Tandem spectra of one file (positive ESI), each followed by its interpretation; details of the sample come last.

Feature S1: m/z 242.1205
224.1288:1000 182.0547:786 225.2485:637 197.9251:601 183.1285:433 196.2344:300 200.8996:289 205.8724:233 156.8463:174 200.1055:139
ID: Tentative composition C12H20NO2S+. This scan alone may not settle the call. Some main peaks are unassigned, so the spectrum may be mixed. Retention 2.0 min.

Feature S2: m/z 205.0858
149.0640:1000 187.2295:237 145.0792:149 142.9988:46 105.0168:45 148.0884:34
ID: Tentative composition C12H13O3+. This scan alone may not settle the call. Some main peaks are unassigned, so the spectrum may be mixed. Retention 2.0 min.

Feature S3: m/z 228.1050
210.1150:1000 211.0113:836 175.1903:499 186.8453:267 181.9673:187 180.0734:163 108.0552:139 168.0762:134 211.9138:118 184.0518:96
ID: Unknown. Retention 2.1 min.

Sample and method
Organism: Homo sapiens
Mass spectrometer: LTQ Velos ETD
Sample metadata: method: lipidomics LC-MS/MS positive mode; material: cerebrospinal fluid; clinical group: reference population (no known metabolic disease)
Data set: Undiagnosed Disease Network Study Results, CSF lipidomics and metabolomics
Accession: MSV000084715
